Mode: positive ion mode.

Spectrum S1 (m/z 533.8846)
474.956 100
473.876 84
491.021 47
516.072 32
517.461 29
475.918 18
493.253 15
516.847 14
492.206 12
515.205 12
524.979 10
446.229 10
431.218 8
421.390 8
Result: Likely inorganic or metal-containing ion. A better scan would help confirm this. (p = 0.78). Elutes at 0.2 min.

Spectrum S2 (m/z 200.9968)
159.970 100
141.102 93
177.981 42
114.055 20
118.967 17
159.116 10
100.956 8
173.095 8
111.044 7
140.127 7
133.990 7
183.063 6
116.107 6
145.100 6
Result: Likely inorganic or metal-containing ion. A better scan would help confirm this. (p = 0.78). Elutes at 0.3 min.

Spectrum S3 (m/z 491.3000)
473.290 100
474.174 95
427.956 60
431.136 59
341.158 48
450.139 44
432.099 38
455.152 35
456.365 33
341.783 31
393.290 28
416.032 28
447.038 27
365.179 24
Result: Best ion formula, uncertain: C28H43O7+. Some main peaks are unassigned, so the spectrum may be mixed. Elutes at 0.9 min.

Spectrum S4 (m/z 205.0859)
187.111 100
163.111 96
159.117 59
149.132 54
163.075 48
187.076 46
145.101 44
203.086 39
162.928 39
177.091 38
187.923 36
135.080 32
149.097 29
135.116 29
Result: Best ion formula, uncertain: C12H13O3+. The call may need more than this one scan. Elutes at 1.5 min.

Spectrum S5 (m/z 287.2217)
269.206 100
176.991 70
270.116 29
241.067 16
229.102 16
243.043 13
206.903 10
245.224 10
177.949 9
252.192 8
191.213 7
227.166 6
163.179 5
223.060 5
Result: Best ion formula, uncertain: C16H31O4+. Some main peaks are unassigned, so the spectrum may be mixed. Elutes at 2.0 min.

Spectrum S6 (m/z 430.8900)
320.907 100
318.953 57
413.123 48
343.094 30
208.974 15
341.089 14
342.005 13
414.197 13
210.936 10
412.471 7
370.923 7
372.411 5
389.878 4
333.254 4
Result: Likely inorganic or metal-containing ion. A better scan would help confirm this. (p = 0.72). Elutes at 2.4 min.

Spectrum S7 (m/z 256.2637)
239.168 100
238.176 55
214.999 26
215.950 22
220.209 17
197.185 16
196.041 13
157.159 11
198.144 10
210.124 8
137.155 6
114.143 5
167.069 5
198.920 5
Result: Best ion formula, uncertain: C16H34NO+. Some main peaks are unassigned, so the spectrum may be mixed. Elutes at 2.4 min.

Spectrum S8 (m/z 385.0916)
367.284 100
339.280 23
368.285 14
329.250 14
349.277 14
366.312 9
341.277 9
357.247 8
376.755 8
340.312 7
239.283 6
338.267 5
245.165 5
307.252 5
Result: Best ion formula, uncertain: C20H17O8+. A better scan would help confirm this. Elutes at 2.9 min.

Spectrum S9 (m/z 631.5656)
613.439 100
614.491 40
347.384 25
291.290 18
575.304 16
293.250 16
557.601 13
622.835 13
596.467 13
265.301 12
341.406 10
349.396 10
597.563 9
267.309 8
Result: The ion is C41H75O4+. A better scan would help confirm this. Some main peaks are unassigned, so the spectrum may be mixed. Elutes at 3.0 min.

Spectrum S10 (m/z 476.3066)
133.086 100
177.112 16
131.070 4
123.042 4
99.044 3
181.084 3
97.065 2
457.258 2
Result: [M+NH4]+ of C20H42O11; probably decaethylene glycol, OCCOCCOCCOCCOCCOCCOCCOCCOCCOCCO or a near isomer. (p = 0.89). Elutes at 3.1 min.
Ranked candidates for C20H42O11 [M+NH4]+: decaethylene glycol, OCCOCCOCCOCCOCCOCCOCCOCCOCCOCCO, p=0.41; not listed, p=0.59
Peaks: m/z 131.070 C6H11O3+; m/z 133.086 C6H13O3+; m/z 177.112 C8H17O4+

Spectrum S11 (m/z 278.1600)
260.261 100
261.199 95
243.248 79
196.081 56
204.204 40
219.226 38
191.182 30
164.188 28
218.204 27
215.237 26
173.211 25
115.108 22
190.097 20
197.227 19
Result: Not annotated. Elutes at 3.1 min.

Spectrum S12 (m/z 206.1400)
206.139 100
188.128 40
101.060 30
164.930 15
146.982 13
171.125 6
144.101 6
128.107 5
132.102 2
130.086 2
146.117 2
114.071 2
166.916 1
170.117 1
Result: Ion C9H20NO4+, likely [M+H]+ of C9H19NO4; structure open. (p = 0.71). Elutes at 3.4 min.
Ranked candidates for C9H19NO4 [M+H]+: 2-(hydroxymethyl)-6-propylpiperidine-3,4,5-triol, CCCC1NC(CO)C(O)C(O)C1O, p=0.15; Dexpanthenol, CC(C)(CO)C(O)C(=O)NCCCO, p=0.04; 2-propylazepane-3,4,5,6-tetrol, CCCC1NCC(O)C(O)C(O)C1O, p=0.04; not listed, p=0.77
Peaks: m/z 101.060 C5H9O2+; m/z 128.107 C7H14NO+ (loss of C2H6O3); m/z 130.086 C6H12NO2+ (loss of C3H8O2); m/z 132.102 C6H14NO2+ (loss of C3H6O2); m/z 144.101 C7H14NO2+ (loss of C2H6O2); m/z 146.117 C7H16NO2+ (loss of C2H4O2); m/z 188.128 C9H18NO3+ (loss of H2O); m/z 206.139 C9H20NO4+ precursor

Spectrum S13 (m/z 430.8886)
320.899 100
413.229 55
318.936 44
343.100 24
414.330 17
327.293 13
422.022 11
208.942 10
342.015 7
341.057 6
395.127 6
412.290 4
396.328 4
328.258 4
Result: Likely inorganic or metal-containing ion. A better scan would help confirm this. (p = 0.77). Elutes at 3.8 min.

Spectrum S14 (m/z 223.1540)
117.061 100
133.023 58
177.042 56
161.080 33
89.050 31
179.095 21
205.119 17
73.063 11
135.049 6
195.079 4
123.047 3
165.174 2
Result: The ion is C10H23O5+. A better scan would help confirm this. Some main peaks are unassigned, so the spectrum may be mixed. Elutes at 3.9 min.

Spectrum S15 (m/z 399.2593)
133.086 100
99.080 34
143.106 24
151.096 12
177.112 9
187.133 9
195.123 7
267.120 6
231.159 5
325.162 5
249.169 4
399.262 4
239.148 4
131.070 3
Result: Ranked ion formulas (unconfirmed): C18H39O9+ 0.38; C19H35N4O5+ 0.14. Elutes at 4.2 min.

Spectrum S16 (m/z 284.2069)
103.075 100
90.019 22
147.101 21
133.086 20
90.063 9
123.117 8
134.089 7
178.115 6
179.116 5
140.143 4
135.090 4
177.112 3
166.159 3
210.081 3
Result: Best ion formula, uncertain: C12H30NO6+. (p = 0.45). Elutes at 4.2 min.
Peaks: m/z 103.075 C5H11O2+; m/z 123.117 C9H15+; m/z 133.086 C6H13O3+; m/z 147.101 C7H15O3+

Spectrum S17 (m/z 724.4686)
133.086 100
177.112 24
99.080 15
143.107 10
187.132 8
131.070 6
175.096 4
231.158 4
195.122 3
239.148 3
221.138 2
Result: Best ion formula, uncertain: C32H70NO16+. (p = 0.65). Elutes at 4.5 min.
Ranked candidates for C32H66O16 [M+NH4]+: OCCOCCOCCOCCOCCOCCOCCOCCCCOCCOCCOCCOCCOCCOCCOCCO (in silico), p=0.16; not listed, p=0.84
Peaks: m/z 99.080 C6H11O+; m/z 131.070 C6H11O3+; m/z 133.086 C6H13O3+; m/z 143.107 C8H15O2+; m/z 177.112 C8H17O4+; m/z 187.132 C10H19O3+

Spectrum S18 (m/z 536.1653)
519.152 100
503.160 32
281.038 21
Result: Likely siloxane background ion. A better scan would help confirm this. (p = 0.93). Elutes at 4.6 min.

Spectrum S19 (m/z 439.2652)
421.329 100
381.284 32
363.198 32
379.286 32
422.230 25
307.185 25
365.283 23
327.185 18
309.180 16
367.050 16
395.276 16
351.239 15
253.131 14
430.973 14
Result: Neutral losses: CO2 to 395.276. Elutes at 4.6 min.

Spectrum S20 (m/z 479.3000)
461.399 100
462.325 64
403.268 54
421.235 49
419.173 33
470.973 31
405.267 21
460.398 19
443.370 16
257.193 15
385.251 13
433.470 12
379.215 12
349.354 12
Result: Best ion formula, uncertain: C27H43O7+. Some main peaks are unassigned, so the spectrum may be mixed. Elutes at 4.9 min.

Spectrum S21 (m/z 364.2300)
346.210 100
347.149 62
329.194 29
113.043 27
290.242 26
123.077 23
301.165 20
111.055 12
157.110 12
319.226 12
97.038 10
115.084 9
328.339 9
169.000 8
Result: Neutral losses: H2O + NH3 to 329.194. By mass alone: 111.055 C5H7N2O+. Elutes at 5.2 min.

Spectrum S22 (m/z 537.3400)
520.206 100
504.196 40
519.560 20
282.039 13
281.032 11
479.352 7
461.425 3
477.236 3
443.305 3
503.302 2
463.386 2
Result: Likely siloxane background ion. A better scan would help confirm this. (p = 0.93). Elutes at 5.7 min.

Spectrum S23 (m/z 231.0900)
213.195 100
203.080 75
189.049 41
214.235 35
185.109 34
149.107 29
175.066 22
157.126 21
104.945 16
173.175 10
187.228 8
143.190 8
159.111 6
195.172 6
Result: By mass alone: 149.107 C9H13N2+. Elutes at 6.1 min.

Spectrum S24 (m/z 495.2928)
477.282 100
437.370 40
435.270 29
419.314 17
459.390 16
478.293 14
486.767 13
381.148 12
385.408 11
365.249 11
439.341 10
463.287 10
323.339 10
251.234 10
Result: Best ion formula, uncertain: C25H44NaO8+. (p = 0.69). Elutes at 6.2 min.
Peaks: m/z 251.234 C15H32NaO+; m/z 435.270 C23H40NaO6+ (loss of C2H4O2); m/z 477.282 C25H42NaO7+ (loss of H2O); m/z 478.293 C25H43NaO7+•

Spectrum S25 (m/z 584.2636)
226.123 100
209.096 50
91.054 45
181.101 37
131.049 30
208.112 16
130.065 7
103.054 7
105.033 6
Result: By mass alone: 130.065 C9H8N+, 103.054 C8H7+, 91.054 C7H7+. Commonly read as 91.054 (benzyl or tropylium), though other structures fit. Ranked ion formulas (unconfirmed): C35H38NO7+ 0.34. Elutes at 6.5 min.

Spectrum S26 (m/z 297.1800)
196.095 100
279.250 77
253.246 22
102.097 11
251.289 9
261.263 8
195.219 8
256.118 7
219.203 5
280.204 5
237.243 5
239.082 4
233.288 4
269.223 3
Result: The ion is C15H25N2O4+. A better scan would help confirm this. Some main peaks are unassigned, so the spectrum may be mixed. Elutes at 7.2 min.

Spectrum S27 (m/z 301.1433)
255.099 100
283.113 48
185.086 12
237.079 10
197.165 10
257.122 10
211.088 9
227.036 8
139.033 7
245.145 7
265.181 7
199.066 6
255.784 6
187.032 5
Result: The ion is C18H21O4+. A better scan would help confirm this. Some main peaks are unassigned, so the spectrum may be mixed. Elutes at 7.2 min.

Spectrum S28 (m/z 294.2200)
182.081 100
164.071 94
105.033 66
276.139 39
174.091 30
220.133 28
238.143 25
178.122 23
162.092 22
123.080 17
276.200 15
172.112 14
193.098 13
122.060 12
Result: By mass alone: 172.112 C12H14N+. Elutes at 7.5 min.

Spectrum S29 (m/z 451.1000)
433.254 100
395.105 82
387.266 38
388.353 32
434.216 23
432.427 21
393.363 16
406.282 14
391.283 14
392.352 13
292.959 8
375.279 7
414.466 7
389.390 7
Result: Best ion formula, uncertain: C22H20NaO9+. Another ion of the same compound would help confirm this. Elutes at 7.6 min.

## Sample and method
Organism: Homo sapiens
Acquired on: LTQ Orbitrap Velos
Treatment: icMERS-CoV infection
Method: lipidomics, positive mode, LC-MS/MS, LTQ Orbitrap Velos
Material: primary human airway epithelial cells
Time: 12 h
Extract: MPLEx chloroform/methanol, lipid phase
Project: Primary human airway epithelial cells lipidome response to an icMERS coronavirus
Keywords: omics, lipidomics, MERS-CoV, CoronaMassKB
